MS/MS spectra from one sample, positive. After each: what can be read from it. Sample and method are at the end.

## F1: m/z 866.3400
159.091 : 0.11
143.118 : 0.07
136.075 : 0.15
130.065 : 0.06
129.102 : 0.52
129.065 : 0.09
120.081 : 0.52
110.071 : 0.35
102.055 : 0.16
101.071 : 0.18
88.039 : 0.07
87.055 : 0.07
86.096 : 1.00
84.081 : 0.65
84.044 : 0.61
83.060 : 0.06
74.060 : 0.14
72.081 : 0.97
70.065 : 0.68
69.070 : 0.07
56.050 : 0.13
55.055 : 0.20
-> Fragments with one fitting formula: 159.091 C10H11N2+, 143.118 C7H15N2O+, 136.075 C8H10NO+, 130.065 C9H8N+, 129.102 C6H13N2O+, 129.065 C5H9N2O2+, 120.081 C8H10N+, 110.071 C5H8N3+, 102.055 C4H8NO2+, 101.071 C4H9N2O+, 88.039 C3H6NO2+, 87.055 C3H7N2O+, 86.096 C5H12N+, 84.081 C5H10N+, 84.044 C4H6NO+, 83.060 C4H7N2+, 74.060 C3H8NO+, 72.081 C4H10N+, 70.065 C4H8N+, 69.070 C5H9+, 56.050 C3H6N+, 55.055 C4H7+. Commonly read as 120.081 (phenylalanine immonium), 110.071 (histidine immonium), 86.096 (leucine or isoleucine immonium), though other structures fit. Retention time: 271 s.

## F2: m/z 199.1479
199.148 : 1.00 [C15H19+ precursor]
171.116 : 0.12 [C13H15+ (C2H4 lost)]
170.109 : 0.06
158.154 : 0.06
157.100 : 0.35 [C12H13+ (C3H6 lost)]
155.085 : 0.11 [C12H11+ (C3H8 lost)]
143.085 : 0.43 [C11H11+ (C4H8 lost)]
129.070 : 0.21 [C10H9+ (C5H10 lost)]
117.959 : 0.24
100.076 : 0.32
91.054 : 0.41 [C7H7+ (C8H12 lost)]
83.086 : 0.08 [C6H11+ (C9H8 lost)]
74.097 : 0.92
-> Ion formula probably C15H19+. Retention time: 352 s.

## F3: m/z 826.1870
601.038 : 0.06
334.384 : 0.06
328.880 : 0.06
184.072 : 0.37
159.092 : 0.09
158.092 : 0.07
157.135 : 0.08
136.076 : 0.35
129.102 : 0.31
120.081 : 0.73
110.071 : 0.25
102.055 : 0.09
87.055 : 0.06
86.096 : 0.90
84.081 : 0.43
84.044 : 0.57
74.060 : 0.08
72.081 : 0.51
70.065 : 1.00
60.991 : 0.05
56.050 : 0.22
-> Fragments with one fitting formula: 158.092 C6H12N3O2+, 136.076 C8H10NO+, 129.102 C6H13N2O+, 120.081 C8H10N+, 110.071 C5H8N3+, 102.055 C4H8NO2+, 87.055 C3H7N2O+, 86.096 C5H12N+, 84.081 C5H10N+, 84.044 C4H6NO+, 74.060 C3H8NO+, 72.081 C4H10N+, 70.065 C4H8N+, 56.050 C3H6N+. Commonly read as 136.076 (tyrosine immonium), 120.081 (phenylalanine immonium), 110.071 (histidine immonium), though other structures fit. Retention time: 317 s.

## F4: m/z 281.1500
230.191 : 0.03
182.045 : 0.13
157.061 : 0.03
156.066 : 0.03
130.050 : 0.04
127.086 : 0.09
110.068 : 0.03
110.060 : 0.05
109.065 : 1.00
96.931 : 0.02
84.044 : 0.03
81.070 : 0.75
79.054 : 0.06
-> Candidate ion formulas, none certain: C14H21N2O4+ (score 0.32, explains 88%); C12H26O5P+ (score 0.18, explains 50%). Fragments with one fitting formula: 110.060 C6H8NO+, 109.065 C7H9O+, 81.070 C6H9+, 79.054 C6H7+. Retention time: 206 s.

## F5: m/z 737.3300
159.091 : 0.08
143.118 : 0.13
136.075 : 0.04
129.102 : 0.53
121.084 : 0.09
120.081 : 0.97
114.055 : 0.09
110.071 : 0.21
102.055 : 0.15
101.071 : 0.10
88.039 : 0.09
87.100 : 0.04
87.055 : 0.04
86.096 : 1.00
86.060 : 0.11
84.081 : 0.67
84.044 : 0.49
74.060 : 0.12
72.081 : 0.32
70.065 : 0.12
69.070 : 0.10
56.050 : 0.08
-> Fragments with one fitting formula: 159.091 C10H11N2+, 143.118 C7H15N2O+, 129.102 C6H13N2O+, 120.081 C8H10N+, 114.055 C5H8NO2+, 110.071 C5H8N3+, 102.055 C4H8NO2+, 101.071 C4H9N2O+, 88.039 C3H6NO2+, 86.096 C5H12N+, 86.060 C4H8NO+, 84.081 C5H10N+, 84.044 C4H6NO+, 74.060 C3H8NO+, 72.081 C4H10N+, 70.065 C4H8N+, 69.070 C5H9+, 56.050 C3H6N+. Commonly read as 120.081 (phenylalanine immonium), 110.071 (histidine immonium), 84.081 (lysine or pipecolate immonium), though other structures fit. Retention time: 260 s.

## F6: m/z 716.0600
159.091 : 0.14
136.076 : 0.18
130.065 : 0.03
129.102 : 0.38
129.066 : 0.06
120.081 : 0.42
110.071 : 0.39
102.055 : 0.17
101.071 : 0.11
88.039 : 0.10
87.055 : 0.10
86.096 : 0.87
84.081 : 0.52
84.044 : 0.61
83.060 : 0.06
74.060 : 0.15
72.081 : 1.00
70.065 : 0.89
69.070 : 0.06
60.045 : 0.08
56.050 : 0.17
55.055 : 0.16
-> Fragments with one fitting formula: 159.091 C10H11N2+, 136.076 C8H10NO+, 129.102 C6H13N2O+, 129.066 C5H9N2O2+, 120.081 C8H10N+, 110.071 C5H8N3+, 102.055 C4H8NO2+, 101.071 C4H9N2O+, 88.039 C3H6NO2+, 87.055 C3H7N2O+, 86.096 C5H12N+, 84.081 C5H10N+, 84.044 C4H6NO+, 83.060 C4H7N2+, 74.060 C3H8NO+, 72.081 C4H10N+, 70.065 C4H8N+, 69.070 C5H9+, 60.045 C2H6NO+, 56.050 C3H6N+, 55.055 C4H7+. Commonly read as 136.076 (tyrosine immonium), 120.081 (phenylalanine immonium), 110.071 (histidine immonium), though other structures fit. Retention time: 272 s.

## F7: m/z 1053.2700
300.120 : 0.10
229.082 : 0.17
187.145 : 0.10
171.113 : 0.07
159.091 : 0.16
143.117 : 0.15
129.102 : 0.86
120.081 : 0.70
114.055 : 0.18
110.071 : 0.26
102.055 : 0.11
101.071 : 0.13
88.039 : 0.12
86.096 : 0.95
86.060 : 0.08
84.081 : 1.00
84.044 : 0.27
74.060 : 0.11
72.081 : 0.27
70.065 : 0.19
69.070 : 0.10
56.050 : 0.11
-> Fragments with one fitting formula: 171.113 C8H15N2O2+, 159.091 C10H11N2+, 129.102 C6H13N2O+, 120.081 C8H10N+, 114.055 C5H8NO2+, 110.071 C5H8N3+, 102.055 C4H8NO2+, 101.071 C4H9N2O+, 88.039 C3H6NO2+, 86.096 C5H12N+, 86.060 C4H8NO+, 84.081 C5H10N+, 84.044 C4H6NO+, 74.060 C3H8NO+, 72.081 C4H10N+, 70.065 C4H8N+, 69.070 C5H9+, 56.050 C3H6N+. Commonly read as 159.091 (tryptophan immonium), 120.081 (phenylalanine immonium), 110.071 (histidine immonium), though other structures fit. Retention time: 257 s.

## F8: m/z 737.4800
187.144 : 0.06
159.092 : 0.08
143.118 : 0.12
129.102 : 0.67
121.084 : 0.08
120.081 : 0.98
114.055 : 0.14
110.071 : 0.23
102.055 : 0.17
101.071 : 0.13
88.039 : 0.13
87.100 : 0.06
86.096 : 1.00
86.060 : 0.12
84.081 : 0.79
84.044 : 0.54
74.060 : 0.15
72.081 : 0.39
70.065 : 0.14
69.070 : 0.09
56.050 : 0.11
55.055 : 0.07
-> Fragments with one fitting formula: 159.092 C10H11N2+, 143.118 C7H15N2O+, 129.102 C6H13N2O+, 120.081 C8H10N+, 114.055 C5H8NO2+, 110.071 C5H8N3+, 102.055 C4H8NO2+, 101.071 C4H9N2O+, 88.039 C3H6NO2+, 86.096 C5H12N+, 86.060 C4H8NO+, 84.081 C5H10N+, 84.044 C4H6NO+, 74.060 C3H8NO+, 72.081 C4H10N+, 70.065 C4H8N+, 69.070 C5H9+, 56.050 C3H6N+, 55.055 C4H7+. Commonly read as 120.081 (phenylalanine immonium), 110.071 (histidine immonium), 86.096 (leucine or isoleucine immonium), though other structures fit. Retention time: 252 s.

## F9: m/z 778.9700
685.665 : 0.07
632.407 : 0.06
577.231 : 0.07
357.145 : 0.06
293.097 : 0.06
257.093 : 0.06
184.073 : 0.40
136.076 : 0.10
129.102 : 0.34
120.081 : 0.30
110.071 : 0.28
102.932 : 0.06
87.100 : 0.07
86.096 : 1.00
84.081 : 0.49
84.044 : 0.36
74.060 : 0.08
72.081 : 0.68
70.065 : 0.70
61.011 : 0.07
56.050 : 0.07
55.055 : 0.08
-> Fragments with one fitting formula: 136.076 C8H10NO+, 129.102 C6H13N2O+, 120.081 C8H10N+, 110.071 C5H8N3+, 86.096 C5H12N+, 84.081 C5H10N+, 84.044 C4H6NO+, 74.060 C3H8NO+, 72.081 C4H10N+, 70.065 C4H8N+, 56.050 C3H6N+, 55.055 C4H7+. Commonly read as 120.081 (phenylalanine immonium), 110.071 (histidine immonium), 84.081 (lysine or pipecolate immonium), though other structures fit. Retention time: 289 s.

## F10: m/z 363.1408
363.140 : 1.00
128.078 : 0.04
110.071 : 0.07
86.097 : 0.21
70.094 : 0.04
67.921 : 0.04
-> Fragments with one fitting formula: 110.071 C5H8N3+, 86.097 C5H12N+. Commonly read as 110.071 (histidine immonium), 86.097 (leucine or isoleucine immonium), though other structures fit. Retention time: 195 s.

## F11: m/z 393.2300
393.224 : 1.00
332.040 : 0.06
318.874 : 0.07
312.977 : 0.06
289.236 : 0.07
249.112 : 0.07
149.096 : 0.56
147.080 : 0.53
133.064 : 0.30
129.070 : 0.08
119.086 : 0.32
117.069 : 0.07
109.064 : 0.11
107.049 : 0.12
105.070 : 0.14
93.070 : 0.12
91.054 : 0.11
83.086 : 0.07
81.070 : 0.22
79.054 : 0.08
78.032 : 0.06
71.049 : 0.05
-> Candidate ion formulas, none certain: C19H37O6S+ (score 0.47, explains 83%). Fragments with one fitting formula: 149.096 C10H13O+, 129.070 C10H9+, 119.086 C9H11+, 117.069 C9H9+, 107.049 C7H7O+, 105.070 C8H9+, 93.070 C7H9+, 91.054 C7H7+, 83.086 C6H11+, 81.070 C6H9+, 79.054 C6H7+, 71.049 C4H7O+. Commonly read as 91.054 (benzyl or tropylium), though other structures fit. Retention time: 312 s.

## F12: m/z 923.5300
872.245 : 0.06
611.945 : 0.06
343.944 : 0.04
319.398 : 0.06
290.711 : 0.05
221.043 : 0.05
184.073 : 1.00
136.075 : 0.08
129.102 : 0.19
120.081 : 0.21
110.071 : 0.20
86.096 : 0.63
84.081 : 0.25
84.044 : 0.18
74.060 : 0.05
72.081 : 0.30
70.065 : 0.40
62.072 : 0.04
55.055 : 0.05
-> Fragments with one fitting formula: 136.075 C8H10NO+, 129.102 C6H13N2O+, 120.081 C8H10N+, 110.071 C5H8N3+, 86.096 C5H12N+, 84.081 C5H10N+, 84.044 C4H6NO+, 74.060 C3H8NO+, 72.081 C4H10N+, 70.065 C4H8N+. Commonly read as 120.081 (phenylalanine immonium), 110.071 (histidine immonium), 84.081 (lysine or pipecolate immonium), though other structures fit. Retention time: 335 s.

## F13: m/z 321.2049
321.204 : 0.27 [C19H29O4+ precursor]
290.180 : 0.06
289.179 : 1.00 [C18H25O3+ (CH4O lost)]
271.169 : 0.10 [C18H23O2+ (CH6O2 lost)]
261.184 : 0.10 [C17H25O2+ (C2H4O2 lost)]
243.175 : 0.06
233.154 : 0.06 [C15H21O2+ (C4H8O2 lost)]
191.107 : 0.21 [C12H15O2+ (C7H14O2 lost)]
163.112 : 0.19 [C11H15O+ (C8H14O3 lost)]
163.075 : 0.20 [C10H11O2+ (C9H18O2 lost)]
137.095 : 0.06
135.080 : 0.24 [C9H11O+ (C10H18O3 lost)]
131.086 : 0.09 [C10H11+ (C9H18O4 lost)]
125.096 : 0.12 [C8H13O+ (C11H16O3 lost)]
119.085 : 0.19 [C9H11+]
109.101 : 0.08 [C8H13+]
107.085 : 0.07 [C8H11+]
97.101 : 0.10 [C7H13+]
93.070 : 0.20 [C7H9+]
81.070 : 0.06 [C6H9+]
79.054 : 0.08 [C6H7+]
67.055 : 0.10 [C5H7+]
-> C19H29O4+; most likely C19H28O4 as [M+H]+. No structure assigned. Retention time: 294 s.
Possible structures for C19H28O4 [M+H]+ (probability): 0.39 CCC1=C(C=CC(=O)CCCCCCCC(=O)OC)CCC1=O | 0.04 CCC(=O)C=CC1=C(CCCCCCCC(=O)OC)C(=O)CC1 | 0.04 CCC=CC=C1C(=O)C=CC1(O)CCCCCCCC(=O)OC | 0.53 other

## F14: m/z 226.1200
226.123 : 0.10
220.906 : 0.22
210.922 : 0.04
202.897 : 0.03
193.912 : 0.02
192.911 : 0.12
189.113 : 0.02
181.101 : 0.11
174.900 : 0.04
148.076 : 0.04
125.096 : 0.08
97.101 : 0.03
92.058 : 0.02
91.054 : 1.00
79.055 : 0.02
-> Candidate ion formulas, none certain: C8H21NO4P+ (score 0.23, explains 39%). Fragments with one fitting formula: 125.096 C8H13O+, 91.054 C7H7+. Commonly read as 91.054 (benzyl or tropylium), though other structures fit. Retention time: 303 s.

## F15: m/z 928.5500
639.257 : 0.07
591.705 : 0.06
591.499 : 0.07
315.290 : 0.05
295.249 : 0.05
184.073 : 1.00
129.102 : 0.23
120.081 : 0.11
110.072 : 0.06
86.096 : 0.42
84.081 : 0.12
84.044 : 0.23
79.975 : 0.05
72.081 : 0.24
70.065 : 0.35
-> Fragments with one fitting formula: 129.102 C6H13N2O+, 120.081 C8H10N+, 86.096 C5H12N+, 84.081 C5H10N+, 84.044 C4H6NO+, 72.081 C4H10N+, 70.065 C4H8N+. Commonly read as 84.044 (glutamate or glutamine fragment), 70.065 (proline immonium), though other structures fit. Retention time: 334 s.

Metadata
Source: Mus musculus
MS platform: Q Exactive
Preparation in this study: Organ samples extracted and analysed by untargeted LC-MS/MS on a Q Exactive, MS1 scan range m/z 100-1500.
Material: heart
Sex: female
Dataset: ABX 3D Mouse Plates 22-28
